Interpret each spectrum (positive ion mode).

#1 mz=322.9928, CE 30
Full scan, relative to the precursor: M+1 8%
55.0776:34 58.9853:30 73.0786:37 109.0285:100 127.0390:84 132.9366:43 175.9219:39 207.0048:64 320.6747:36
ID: Peaks explained: 127.0390 C6H7O3+, 109.0285 C6H5O2+. Tentative composition C6H13O11P2+. Some main peaks are unassigned, so the spectrum may be mixed. Observed at 5.0 min.

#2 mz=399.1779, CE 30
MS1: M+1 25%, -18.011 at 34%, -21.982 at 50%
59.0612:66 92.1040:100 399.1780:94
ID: Composition C21H28NaO6+; not identified further. This ion alone may not settle the call. Some main peaks are unassigned, so the spectrum may be mixed. Observed at 4.9 min.

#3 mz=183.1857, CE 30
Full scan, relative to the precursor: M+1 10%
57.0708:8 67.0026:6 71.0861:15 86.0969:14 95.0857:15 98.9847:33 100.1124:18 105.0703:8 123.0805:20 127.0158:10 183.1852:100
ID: Assigned ions: 100.1124 C6H14N+, 71.0861 C5H11+. Tentative composition C11H23N2+. Observed at 4.9 min.

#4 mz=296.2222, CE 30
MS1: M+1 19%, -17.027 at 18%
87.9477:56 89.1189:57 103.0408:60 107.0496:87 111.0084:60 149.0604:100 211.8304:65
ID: Peaks explained: 149.0604 C9H9O2+, 111.0084 C5H3O3+, 107.0496 C7H7O+. Tentative composition C17H30NO3+. Observed at 4.9 min.

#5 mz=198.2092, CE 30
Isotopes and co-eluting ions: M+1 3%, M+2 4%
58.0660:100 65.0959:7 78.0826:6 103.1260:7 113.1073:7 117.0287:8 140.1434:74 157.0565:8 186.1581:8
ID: Likely multiply charged ion. This ion alone may not settle the call. Observed at 4.9 min.

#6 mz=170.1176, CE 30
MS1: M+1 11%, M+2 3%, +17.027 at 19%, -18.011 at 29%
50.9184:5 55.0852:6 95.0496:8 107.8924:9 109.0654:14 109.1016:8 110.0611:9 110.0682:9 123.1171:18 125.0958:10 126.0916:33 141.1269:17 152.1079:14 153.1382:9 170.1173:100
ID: Mass differences fit H2O to 152.1079, CH3NO to 125.0958. Main product ions: 152.1079 C9H14NO+, 126.0916 C7H12NO+. Tentative composition C9H16NO2+. Observed at 5.0 min.

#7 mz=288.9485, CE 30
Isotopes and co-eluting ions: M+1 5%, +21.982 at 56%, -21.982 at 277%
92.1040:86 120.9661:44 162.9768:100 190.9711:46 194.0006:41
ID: Likely formula C3H8O10P2 ([M+Na]+, ion C3H8NaO10P2+). Some main peaks are unassigned, so the spectrum may be mixed. Observed at 5.0 min.

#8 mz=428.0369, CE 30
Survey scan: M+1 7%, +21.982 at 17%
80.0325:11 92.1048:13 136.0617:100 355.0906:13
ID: Likely Adenosine 3',5'-diphosphate, Nc1ncnc2c1ncn2C1OC(COP(=O)(O)O)C(OP(=O)(O)O)C1O or a close isomer (C10H15N5O10P2, [M+H]+). Likely class: Purine nucleotides. Observed at 5.0 min.
Chance of each structure for C10H15N5O10P2 [M+H]+: 0.32 Adenosine 3',5'-diphosphate, Nc1ncnc2c1ncn2C1OC(COP(=O)(O)O)C(OP(=O)(O)O)C1O | 0.07 Adenosine 5'-diphosphate, Nc1ncnc2c1ncn2C1OC(COP(=O)(O)OP(=O)(O)O)C(O)C1O | 0.06 adenosine-2'-5'-diphosphate, Nc1ncnc2c1ncn2C1OC(COP(=O)(O)O)C(O)C1OP(=O)(O)O | 0.55 none of these

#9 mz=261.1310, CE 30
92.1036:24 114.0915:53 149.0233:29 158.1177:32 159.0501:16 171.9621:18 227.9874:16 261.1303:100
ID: Composition C10H22NaO6+; not identified further. This ion alone may not settle the call. Some main peaks are unassigned, so the spectrum may be mixed. The spectrum may be mixed. Observed at 4.9 min.

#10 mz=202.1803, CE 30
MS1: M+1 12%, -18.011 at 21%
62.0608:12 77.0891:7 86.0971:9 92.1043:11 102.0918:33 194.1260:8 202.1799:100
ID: Tentative composition C11H24NO2+. Observed at 4.9 min.
Chance of each structure for C11H23NO2 [M+H]+: 0.46 4-Hydroxy-1-(2-hydroxyethyl)-2,2,6,6-tetramethylpiperidine, CC1(C)CC(O)CC(C)(C)N1CCO | 0.54 none of these

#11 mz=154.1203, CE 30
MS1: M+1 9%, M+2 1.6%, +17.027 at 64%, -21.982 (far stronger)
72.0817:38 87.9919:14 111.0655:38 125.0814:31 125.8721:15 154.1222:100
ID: Tentative composition C7H17NNaO+. A better scan would help confirm this. Observed at 4.9 min.

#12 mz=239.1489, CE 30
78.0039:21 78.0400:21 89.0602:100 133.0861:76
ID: Assigned ions: 133.0861 C6H13O3+, 89.0602 C4H9O2+. [M+H]+ of C10H22O6; best candidate, uncertain: pentaethylene glycol, OCCOCCOCCOCCOCCO. Likely class: Organooxygen compounds. The spectrum may be mixed. Observed at 5.0 min.
Chance of each structure for C10H22O6 [M+H]+: 0.65 pentaethylene glycol, OCCOCCOCCOCCOCCO | 0.35 none of these

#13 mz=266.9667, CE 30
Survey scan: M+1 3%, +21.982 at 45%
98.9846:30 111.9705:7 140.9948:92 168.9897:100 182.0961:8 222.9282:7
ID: Mass differences fit H3PO4 to 168.9897. Tentatively 2,3-Bisphosphoglyceric acid, O=C(O)C(COP(=O)(O)O)OP(=O)(O)O or a related isomer (C3H8O10P2, [M+H]+). Likely class: Organic phosphonic acids and derivatives. Observed at 4.9 min.
Chance of each structure for C3H8O10P2 [M+H]+: 0.38 2,3-Bisphosphoglyceric acid, O=C(O)C(COP(=O)(O)O)OP(=O)(O)O | 0.09 1,3-Bisphosphoglyceric acid, O=C(OP(=O)(O)O)C(O)COP(=O)(O)O | 0.03 (1,2-dihydroxy-3-oxo-3-phosphonooxypropyl)phosphonic acid, O=C(OP(=O)(O)O)C(O)C(O)P(=O)(O)O | 0.50 none of these

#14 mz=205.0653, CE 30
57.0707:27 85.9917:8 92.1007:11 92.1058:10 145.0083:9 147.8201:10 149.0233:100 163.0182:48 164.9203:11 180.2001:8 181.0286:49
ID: Mass differences fit C3H6 to 163.0182. The spectrum may be mixed. Observed at 4.9 min.

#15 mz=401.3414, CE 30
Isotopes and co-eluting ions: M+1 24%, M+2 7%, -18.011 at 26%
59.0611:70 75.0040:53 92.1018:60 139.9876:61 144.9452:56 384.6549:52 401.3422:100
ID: Tentative composition C27H45O2+. A better scan would help confirm this. Some main peaks are unassigned, so the spectrum may be mixed. Observed at 5.0 min.

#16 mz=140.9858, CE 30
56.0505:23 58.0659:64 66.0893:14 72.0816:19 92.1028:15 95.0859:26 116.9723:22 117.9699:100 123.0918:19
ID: No confident match or formula. The spectrum may be mixed. Observed at 5.0 min.

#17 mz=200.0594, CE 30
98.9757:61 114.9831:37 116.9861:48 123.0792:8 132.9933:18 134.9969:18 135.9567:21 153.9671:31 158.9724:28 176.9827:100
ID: Likely calcium adduct ion: CaC8H13N2Na+. The spectrum may be mixed. Observed at 5.0 min.

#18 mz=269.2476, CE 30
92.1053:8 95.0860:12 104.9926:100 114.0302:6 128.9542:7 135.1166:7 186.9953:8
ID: Unknown. The spectrum may be mixed. Observed at 4.9 min.

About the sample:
Sample origin: Homo sapiens
MS platform: Thermo Q Exactive Orbitrap
Study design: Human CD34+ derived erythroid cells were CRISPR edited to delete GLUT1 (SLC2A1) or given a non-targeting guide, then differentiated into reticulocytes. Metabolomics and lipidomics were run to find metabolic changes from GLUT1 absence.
Sample metadata: material: cultured CD34+-derived reticulocytes; method: lipidomics, positive mode; extract: MeOH:MeCN:H2O (5:3:2)
Project: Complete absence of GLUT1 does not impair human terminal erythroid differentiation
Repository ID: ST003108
